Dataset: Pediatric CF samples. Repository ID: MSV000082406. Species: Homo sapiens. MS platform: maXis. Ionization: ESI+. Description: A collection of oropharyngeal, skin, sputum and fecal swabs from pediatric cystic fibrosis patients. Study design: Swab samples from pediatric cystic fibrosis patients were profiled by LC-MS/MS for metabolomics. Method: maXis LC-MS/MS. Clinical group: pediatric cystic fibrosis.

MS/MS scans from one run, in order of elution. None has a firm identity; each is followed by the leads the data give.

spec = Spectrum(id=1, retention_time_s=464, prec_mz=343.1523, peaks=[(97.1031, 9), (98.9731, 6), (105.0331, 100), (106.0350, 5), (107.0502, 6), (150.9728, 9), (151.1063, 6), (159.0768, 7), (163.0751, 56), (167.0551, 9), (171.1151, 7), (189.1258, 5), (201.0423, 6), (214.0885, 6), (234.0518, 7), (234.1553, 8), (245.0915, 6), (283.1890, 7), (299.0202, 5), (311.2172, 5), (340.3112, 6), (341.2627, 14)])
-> [M+H]+ of C20H22O5; a weak lead is Di(propylene glycol) dibenzoate, CC(COCC(C)OC(=O)c1ccccc1)OC(=O)c1ccccc1 or something close to it. Estimated probability 0.68.
Possible structures for C20H22O5 [M+H]+ (probability): Di(propylene glycol) dibenzoate, CC(COCC(C)OC(=O)c1ccccc1)OC(=O)c1ccccc1 43%; 3-(2-benzoyloxypropoxy)propyl benzoate, CC(COCCCOC(=O)c1ccccc1)OC(=O)c1ccccc1 12%; 2-(2-benzoyloxypropoxy)propyl benzoate, CC(COC(=O)c1ccccc1)OCC(C)OC(=O)c1ccccc1 9%; 3-(3-benzoyloxypropoxy)propyl benzoate, O=C(OCCCOCCCOC(=O)c1ccccc1)c1ccccc1 8%; not listed 28%
Peaks: 189.1258: C13H17O+; 163.0751: C10H11O2+; 105.0331: C7H5O+

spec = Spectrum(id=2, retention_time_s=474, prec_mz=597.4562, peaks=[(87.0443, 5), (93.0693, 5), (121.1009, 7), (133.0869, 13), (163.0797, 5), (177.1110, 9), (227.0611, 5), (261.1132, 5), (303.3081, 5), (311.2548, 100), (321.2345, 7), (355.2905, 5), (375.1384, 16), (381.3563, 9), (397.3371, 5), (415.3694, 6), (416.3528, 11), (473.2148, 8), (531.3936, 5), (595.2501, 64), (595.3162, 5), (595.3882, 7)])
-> Small ions: 121.1009 C9H13+, 93.0693 C7H9+.

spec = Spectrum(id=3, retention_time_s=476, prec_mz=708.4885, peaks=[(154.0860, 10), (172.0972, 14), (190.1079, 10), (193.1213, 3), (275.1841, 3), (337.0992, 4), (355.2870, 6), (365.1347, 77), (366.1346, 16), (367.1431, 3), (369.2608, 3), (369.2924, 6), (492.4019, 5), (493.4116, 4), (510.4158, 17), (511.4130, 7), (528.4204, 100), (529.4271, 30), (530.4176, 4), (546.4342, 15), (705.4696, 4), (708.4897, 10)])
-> Precursor loses C6H10O5 to 546.4342. Small ions: 172.0972 C8H14NO3+, 154.0860 C8H12NO2+.

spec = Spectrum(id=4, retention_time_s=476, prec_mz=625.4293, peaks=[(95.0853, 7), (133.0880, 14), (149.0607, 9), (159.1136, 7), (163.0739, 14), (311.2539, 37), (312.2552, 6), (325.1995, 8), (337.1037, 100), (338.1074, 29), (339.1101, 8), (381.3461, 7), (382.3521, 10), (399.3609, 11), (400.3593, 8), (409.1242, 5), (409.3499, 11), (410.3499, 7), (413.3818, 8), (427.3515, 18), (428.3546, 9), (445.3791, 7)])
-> Small ions: 95.0853 C7H11+.

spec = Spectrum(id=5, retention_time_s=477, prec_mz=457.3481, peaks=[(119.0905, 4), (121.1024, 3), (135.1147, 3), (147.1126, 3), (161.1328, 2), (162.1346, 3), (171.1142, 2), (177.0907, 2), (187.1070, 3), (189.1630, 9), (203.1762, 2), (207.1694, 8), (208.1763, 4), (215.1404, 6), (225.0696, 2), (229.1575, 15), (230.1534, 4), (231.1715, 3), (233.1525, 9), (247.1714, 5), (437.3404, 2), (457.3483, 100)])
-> Precursor loses HF to 437.3404. Small ions: 161.1328 C12H17+, 147.1126 C6H15N2O2+.

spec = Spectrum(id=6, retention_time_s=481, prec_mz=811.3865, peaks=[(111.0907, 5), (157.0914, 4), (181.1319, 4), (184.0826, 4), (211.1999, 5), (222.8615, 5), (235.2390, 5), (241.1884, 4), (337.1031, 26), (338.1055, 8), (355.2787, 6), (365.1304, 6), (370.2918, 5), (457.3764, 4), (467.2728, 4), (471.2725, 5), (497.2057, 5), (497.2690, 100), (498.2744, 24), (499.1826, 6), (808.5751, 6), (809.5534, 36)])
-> C42H60NaO14+; most likely C42H60O14 as [M+Na]+. No structure assigned. This scan alone may not settle the call. Estimated probability 0.72.
Peaks: 497.2690: C24H42NaO9+; 337.1031: C18H18NaO5+

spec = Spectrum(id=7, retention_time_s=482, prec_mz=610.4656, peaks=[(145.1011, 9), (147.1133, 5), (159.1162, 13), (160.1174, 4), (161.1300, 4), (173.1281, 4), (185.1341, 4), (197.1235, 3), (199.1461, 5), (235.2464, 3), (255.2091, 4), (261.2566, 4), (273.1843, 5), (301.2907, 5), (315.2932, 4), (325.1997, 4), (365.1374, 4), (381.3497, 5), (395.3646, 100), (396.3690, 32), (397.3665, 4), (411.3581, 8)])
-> The ion is C35H64NO7+. This scan alone may not settle the call. Much of the strong signal is not assigned to this ion.

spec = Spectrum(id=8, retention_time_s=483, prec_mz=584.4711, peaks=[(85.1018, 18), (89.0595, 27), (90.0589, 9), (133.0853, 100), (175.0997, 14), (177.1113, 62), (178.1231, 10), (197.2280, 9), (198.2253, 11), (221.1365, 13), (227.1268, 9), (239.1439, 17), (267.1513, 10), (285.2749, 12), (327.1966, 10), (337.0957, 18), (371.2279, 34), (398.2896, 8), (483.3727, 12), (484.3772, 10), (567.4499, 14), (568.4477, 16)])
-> [M+NH4]+ of C30H62O9; a weak lead is CCCCCCCCCCCCCCOCCOCCOCCOCCOCCOCCOCCOCCO or something close to it. Estimated probability 0.69.
Possible structures for C30H62O9 [M+NH4]+ (probability): CCCCCCCCCCCCCCOCCOCCOCCOCCOCCOCCOCCOCCO 69%; not listed 31%
Peaks: 371.2279: C16H35O9+; 227.1268: C12H19O4+; 221.1365: C10H21O5+; 178.1231: C11H16NO+; 177.1113: C8H17O4+; 133.0853: C6H13O3+; 89.0595: C4H9O2+; 85.1018: C6H13+
